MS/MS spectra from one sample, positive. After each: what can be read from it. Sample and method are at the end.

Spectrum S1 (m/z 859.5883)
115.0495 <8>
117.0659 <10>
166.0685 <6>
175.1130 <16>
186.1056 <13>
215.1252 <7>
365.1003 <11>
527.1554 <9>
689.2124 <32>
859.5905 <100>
Small ions: 117.0659 C4H9N2O2+, 115.0495 C4H7N2O2+. Retention time: 7.1 min.

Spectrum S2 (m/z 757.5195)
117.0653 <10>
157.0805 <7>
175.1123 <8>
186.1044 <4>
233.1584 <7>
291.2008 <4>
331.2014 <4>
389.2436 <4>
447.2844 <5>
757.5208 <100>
Small ions: 117.0653 C4H9N2O2+. Retention time: 6.9 min.

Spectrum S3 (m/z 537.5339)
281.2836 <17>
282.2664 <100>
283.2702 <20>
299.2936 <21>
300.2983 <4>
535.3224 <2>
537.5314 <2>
Tentative formulas, best first: C34H69N2O2+, score 0.12. Retention time: 8.7 min.

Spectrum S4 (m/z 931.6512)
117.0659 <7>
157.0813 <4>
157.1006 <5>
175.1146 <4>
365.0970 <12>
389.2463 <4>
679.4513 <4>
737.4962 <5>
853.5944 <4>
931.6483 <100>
Small ions: 157.1006 C12H13+, 117.0659 C4H9N2O2+. Retention time: 7.9 min.

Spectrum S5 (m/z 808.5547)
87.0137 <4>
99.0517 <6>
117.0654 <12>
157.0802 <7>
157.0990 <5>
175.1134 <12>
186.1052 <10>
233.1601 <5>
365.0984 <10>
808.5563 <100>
Small ions: 117.0654 C4H9N2O2+. Retention time: 6.9 min.

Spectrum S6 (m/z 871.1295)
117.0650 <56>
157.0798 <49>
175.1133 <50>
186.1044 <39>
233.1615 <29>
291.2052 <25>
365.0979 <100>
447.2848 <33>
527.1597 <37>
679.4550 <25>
Small ions: 117.0650 C4H9N2O2+. Retention time: 7.5 min.

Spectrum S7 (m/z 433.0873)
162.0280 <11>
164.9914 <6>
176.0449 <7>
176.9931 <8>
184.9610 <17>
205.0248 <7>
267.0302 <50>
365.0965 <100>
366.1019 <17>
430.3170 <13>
Tentative formulas, best first: C18H22N2NaO5S2+, score 0.11. Retention time: 8.5 min.

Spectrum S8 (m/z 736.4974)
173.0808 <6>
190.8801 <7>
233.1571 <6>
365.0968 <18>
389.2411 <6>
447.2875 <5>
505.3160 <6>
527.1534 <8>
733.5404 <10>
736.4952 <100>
Not annotated. Retention time: 7.7 min.

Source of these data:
Sample origin: Amycolatopsis sp. AA4
Instrument: impact HD
Preparation in this study: Culture on ISP2 agar 4 days, extracted with 50% MeOH/water, freeze-dried and resuspended; UltiMate 3000 UPLC, Kinetex 1.7 um C18 column, Bruker Maxis Impact Q-TOF, ESI positive.
Strain: AA4
Method: C18 reversed phase, positive ESI, Q-TOF (impact HD)
Genome: CP024894
Medium: ISP2 agar
Extract: 50% methanol in water
Time: 4 days
Dataset: Amycolatopsis sp AA4 - small dataset
Tags: Amycolatopsis, Actinobacteria
